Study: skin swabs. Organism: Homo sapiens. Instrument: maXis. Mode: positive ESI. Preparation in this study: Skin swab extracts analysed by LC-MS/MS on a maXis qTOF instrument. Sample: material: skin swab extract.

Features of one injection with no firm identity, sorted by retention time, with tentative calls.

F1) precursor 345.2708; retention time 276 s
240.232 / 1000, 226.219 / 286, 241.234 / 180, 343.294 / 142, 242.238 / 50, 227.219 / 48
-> Likely formula C18H36N2O4 ([M+H]+, ion C18H37N2O4+). A better scan would help confirm this. Confidence 0.78.
Structure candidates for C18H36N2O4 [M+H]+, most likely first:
- CCCCCCCCCCCC(=O)NCCN(CCO)CC(=O)O 0.35
- CCCCCCCCCCCC(=O)N(CCO)CCNCC(=O)O 0.03
- none of these 0.62

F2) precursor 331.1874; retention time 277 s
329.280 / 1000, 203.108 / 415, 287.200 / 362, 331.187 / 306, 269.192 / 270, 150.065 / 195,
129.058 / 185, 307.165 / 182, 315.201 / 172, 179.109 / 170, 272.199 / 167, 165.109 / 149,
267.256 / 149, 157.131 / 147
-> Mass differences fit CO2 to 287.200. Tentative composition C20H27O4+. A better scan would help confirm this. Some main peaks are unassigned, so the spectrum may be mixed.

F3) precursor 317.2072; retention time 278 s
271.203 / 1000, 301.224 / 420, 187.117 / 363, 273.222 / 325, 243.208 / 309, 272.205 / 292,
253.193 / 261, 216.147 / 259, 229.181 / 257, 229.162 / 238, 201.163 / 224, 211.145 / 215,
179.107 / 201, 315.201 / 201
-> Mass differences fit CH2O2 to 271.203, CH2O2 + H2O to 253.193, C2H2O3 to 243.208. Ion formula C20H29O3+; adduct and structure open. A better scan would help confirm this.

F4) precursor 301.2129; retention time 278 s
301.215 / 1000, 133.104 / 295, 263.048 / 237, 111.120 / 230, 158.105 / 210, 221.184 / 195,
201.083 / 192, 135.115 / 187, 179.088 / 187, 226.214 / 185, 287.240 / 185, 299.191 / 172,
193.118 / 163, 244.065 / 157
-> Tentative composition C20H29O2+. A better scan would help confirm this. Some main peaks are unassigned, so the spectrum may be mixed.

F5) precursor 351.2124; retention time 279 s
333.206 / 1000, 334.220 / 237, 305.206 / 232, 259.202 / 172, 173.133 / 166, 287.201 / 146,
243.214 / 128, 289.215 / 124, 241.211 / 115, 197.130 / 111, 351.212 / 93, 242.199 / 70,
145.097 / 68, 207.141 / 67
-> Mass differences fit CH2O2 to 305.206. Ion formula C20H31O5+; adduct and structure open. A better scan would help confirm this. Confidence 0.95.

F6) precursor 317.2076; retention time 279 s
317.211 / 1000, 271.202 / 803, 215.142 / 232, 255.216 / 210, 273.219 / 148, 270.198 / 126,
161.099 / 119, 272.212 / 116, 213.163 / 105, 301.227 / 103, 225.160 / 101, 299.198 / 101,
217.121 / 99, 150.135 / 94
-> Mass differences fit H2O to 299.198, CO2 to 273.219, CH2O2 to 271.202. Ion formula C20H29O3+; adduct and structure open. A better scan would help confirm this.

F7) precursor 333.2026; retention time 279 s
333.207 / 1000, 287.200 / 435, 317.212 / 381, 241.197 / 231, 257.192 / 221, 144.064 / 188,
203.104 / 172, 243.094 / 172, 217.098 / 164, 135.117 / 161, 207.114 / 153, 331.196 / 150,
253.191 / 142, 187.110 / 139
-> Mass differences fit CH2O2 to 287.200. Ion formula C20H29O4+; adduct and structure open. A better scan would help confirm this.

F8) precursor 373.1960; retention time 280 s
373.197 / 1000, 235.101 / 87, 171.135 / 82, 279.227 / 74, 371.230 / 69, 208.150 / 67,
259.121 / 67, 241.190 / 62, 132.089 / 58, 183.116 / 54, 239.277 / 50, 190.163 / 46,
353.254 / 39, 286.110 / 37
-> Ion formula C20H30NaO5+; adduct and structure open. This ion alone may not settle the call.

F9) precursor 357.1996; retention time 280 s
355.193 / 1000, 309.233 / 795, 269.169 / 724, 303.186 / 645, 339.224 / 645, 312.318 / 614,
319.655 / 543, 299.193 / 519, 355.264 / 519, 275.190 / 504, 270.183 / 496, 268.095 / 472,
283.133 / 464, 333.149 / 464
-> Tentative composition C20H30NaO4+. This ion alone may not settle the call. Some main peaks are unassigned, so the spectrum may be mixed.

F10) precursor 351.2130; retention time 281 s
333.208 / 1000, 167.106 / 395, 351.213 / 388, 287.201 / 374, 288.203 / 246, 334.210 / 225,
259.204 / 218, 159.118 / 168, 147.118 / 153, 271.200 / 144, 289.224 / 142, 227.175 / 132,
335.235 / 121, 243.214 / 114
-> Ion formula C20H31O5+; adduct and structure open. A better scan would help confirm this. Confidence 0.95.

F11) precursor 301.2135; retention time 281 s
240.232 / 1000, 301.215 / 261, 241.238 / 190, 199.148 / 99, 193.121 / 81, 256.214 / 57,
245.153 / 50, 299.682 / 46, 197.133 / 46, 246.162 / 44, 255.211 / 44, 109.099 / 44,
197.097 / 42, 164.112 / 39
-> Tentative composition C20H29O2+. A better scan would help confirm this. Some main peaks are unassigned, so the spectrum may be mixed.

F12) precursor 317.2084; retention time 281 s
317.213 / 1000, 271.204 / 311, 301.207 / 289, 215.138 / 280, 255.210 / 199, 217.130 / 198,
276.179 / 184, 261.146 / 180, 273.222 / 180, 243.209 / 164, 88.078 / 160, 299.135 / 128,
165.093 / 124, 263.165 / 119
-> Mass differences fit CH2O2 to 271.204, C4H8 to 261.146, C2H2O3 to 243.209. Ion formula C20H29O3+; adduct and structure open. A better scan would help confirm this.

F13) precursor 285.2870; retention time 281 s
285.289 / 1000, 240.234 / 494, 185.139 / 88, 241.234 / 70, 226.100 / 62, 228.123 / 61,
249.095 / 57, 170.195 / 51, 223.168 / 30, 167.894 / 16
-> [M+H]+ of C17H36N2O; probably N-[3-(Dimethylamino)propyl]dodecanamide, CCCCCCCCCCCC(=O)NCCCN(C)C or a near isomer. A better scan would help confirm this. Confidence 0.71.
Structure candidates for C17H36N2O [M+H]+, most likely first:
- N-[3-(Dimethylamino)propyl]dodecanamide, CCCCCCCCCCCC(=O)NCCCN(C)C 0.71
- none of these 0.29

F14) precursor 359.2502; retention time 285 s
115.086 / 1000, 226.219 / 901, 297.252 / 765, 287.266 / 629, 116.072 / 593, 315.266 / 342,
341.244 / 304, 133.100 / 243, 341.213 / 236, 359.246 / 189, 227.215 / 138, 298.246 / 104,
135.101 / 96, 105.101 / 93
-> Likely formula C18H34N2O5 ([M+H]+, ion C18H35N2O5+). A better scan would help confirm this. Confidence 0.78.

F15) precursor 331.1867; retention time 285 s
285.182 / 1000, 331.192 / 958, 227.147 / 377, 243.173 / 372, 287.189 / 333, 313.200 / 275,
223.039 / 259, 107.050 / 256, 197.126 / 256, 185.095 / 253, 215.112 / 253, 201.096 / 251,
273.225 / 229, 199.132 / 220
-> Mass differences fit CH2O2 to 285.182. Tentative composition C20H27O4+. A better scan would help confirm this. Some main peaks are unassigned, so the spectrum may be mixed.
